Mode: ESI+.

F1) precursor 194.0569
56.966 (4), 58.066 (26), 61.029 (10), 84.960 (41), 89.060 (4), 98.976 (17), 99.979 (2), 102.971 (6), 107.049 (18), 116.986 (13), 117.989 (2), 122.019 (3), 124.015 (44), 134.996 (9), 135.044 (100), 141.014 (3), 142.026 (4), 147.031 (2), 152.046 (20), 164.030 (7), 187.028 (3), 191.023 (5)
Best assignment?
Losses from the precursor: C2H2O to 152.046. Low-mass fragments fit 61.029 C2H5O2+, 58.066 C3H8N+. No confident formula. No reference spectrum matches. Retention time: 0.7 min.

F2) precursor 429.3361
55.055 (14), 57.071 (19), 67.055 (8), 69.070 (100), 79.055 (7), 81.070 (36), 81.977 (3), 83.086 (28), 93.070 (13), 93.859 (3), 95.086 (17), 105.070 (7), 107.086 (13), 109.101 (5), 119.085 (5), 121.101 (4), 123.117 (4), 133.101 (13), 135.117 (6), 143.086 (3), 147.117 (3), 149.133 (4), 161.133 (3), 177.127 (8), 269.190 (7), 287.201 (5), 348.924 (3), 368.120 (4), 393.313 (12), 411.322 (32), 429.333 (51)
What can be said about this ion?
Low-mass fragments fit 135.117 C10H15+, 133.101 C10H13+, 109.101 C8H13+, 107.086 C8H11+, 105.070 C8H9+, 95.086 C7H11+, 93.070 C7H9+, 83.086 C6H11+, 81.070 C6H9+, 79.055 C6H7+, 69.070 C5H9+, 67.055 C5H7+, 57.071 C4H9+, 55.055 C4H7+. No confident formula. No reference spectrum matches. Retention time: 8.8 min.

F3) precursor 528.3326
55.055 (3), 57.071 (4, C4H9+), 69.034 (7, C4H5O+), 69.070 (3), 79.055 (3), 81.070 (4, C6H9+), 85.029 (8, C4H5O2+), 85.065 (7, C5H9O+), 91.055 (31, C7H7+), 105.070 (6, C8H9+), 109.065 (2), 111.080 (7, C7H11O+), 127.075 (8, C7H11O2+), 133.101 (100, C10H13+), 149.096 (27, C10H13O+), 153.091 (8, C9H13O2+), 171.102 (10, C9H15O3+), 189.112 (16, C9H17O4+), 247.136 (2), 356.858 (2), 402.667 (2)
What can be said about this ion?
Tentative composition C31H46NO6+. Confidence 0.58. Retention time: 7.5 min.

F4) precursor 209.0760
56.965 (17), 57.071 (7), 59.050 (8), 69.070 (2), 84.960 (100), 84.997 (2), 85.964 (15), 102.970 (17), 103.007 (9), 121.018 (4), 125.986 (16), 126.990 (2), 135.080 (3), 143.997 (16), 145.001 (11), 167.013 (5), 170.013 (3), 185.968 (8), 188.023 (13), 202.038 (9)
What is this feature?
Low-mass fragments fit 57.071 C4H9+. No confident formula. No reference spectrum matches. Retention time: 5.1 min.

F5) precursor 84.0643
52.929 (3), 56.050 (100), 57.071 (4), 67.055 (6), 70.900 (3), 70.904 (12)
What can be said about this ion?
No confident formula. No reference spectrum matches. Retention time: 4.2 min.

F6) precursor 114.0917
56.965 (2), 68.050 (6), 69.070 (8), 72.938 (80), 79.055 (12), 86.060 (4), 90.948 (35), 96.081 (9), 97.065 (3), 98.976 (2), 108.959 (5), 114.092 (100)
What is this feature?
Likely formula C6H11NO ([M+H]+, ion C6H12NO+). Retention time: 2.2 min.

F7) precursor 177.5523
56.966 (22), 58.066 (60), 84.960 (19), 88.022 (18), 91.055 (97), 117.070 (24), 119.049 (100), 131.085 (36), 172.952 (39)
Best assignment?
No confident formula. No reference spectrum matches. Retention time: 4.2 min.

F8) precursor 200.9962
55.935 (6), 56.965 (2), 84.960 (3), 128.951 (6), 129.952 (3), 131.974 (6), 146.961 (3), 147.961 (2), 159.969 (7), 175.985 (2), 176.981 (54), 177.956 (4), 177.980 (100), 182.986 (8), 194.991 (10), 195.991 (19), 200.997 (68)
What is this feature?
Reads as inorganic or metal-containing ion. Confidence 0.80. Retention time: 2.7 min.

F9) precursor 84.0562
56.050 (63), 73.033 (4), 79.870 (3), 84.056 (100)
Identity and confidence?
Tentative composition C3H6N3+. This scan alone may not settle the call. Retention time: 6.3 min.

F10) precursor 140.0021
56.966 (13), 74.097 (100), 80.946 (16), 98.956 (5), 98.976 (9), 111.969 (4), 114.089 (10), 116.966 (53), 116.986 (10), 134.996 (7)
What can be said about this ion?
Reads as inorganic or metal-containing ion. Confidence 0.65. Retention time: 2.1 min.

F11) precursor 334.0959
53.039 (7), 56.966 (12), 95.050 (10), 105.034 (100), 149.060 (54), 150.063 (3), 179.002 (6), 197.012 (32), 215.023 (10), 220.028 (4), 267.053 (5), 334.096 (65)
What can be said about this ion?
Tentative formulas, best first: C16H17ClN3O3+, score 0.53; C13H20NO7S+, score 0.43. If right, neutral C16H16ClN3O3, [M+H]+. If C16H17ClN3O3+: assigned ions: 267.053 C12H12ClN2O3+, 220.028 C10H7ClN3O+, 215.023 C8H8ClN2O3+, 197.012 C8H6ClN2O2+, 179.002 C8H4ClN2O+, 149.060 C9H9O2+, 105.034 C7H5O+, 95.050 C6H7O+, 53.039 C4H5+. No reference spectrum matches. Retention time: 5.9 min.

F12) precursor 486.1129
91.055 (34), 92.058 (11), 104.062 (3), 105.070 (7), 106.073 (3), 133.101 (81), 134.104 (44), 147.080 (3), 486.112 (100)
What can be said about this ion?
Low-mass fragments fit 133.101 C10H13+, 105.070 C8H9+, 91.055 C7H7+. No confident formula. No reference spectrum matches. Retention time: 7.6 min.

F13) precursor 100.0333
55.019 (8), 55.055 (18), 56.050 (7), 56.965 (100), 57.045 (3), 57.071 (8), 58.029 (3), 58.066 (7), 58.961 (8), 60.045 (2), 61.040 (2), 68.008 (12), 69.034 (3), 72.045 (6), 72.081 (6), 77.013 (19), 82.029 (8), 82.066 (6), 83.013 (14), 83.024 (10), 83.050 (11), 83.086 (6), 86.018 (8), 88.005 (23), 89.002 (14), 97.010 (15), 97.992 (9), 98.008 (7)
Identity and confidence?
Losses from the precursor: CH4O to 68.008. Low-mass fragments fit 55.055 C4H7+. No confident formula. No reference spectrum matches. Retention time: 0.8 min.

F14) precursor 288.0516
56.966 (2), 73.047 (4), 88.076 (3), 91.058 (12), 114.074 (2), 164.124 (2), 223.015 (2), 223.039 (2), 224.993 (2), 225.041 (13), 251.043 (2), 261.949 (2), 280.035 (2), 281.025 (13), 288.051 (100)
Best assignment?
Likely magnesium adduct ion: MgC10H16O6S+. Confidence 0.67. Retention time: 8.3 min.

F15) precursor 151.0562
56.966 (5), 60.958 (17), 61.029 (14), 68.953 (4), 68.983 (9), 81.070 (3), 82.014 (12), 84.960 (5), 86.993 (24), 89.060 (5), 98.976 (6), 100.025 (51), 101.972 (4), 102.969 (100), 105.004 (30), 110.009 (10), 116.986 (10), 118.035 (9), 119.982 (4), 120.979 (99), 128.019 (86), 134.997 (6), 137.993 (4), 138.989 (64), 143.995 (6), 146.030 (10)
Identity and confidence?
Low-mass fragments fit 61.029 C2H5O2+. No confident formula. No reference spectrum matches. Retention time: 0.8 min.

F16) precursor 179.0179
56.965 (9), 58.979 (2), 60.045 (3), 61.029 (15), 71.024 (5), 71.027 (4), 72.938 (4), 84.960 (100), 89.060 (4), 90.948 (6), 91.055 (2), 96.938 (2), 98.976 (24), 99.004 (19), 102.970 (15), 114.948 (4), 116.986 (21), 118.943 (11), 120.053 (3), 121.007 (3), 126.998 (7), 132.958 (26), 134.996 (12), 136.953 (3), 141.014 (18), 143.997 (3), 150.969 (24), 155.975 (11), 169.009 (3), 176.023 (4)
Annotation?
Reads as inorganic or metal-containing ion. Confidence 0.80. Retention time: 0.7 min.

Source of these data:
Acquired on: Q Exactive Plus
Preparation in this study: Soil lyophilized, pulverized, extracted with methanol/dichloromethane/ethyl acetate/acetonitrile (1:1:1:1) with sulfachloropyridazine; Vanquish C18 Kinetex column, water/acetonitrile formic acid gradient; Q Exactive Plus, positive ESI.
Run details: setting: city: Oklahoma City; state: OK; material: backyard soil; method: C18 reverse phase, positive mode, Q Exactive Plus; extract: methanol/dichloromethane/ethyl acetate/acetonitrile 1:1:1:1
Project: Universtiy of Oklahoma USA soils 2019
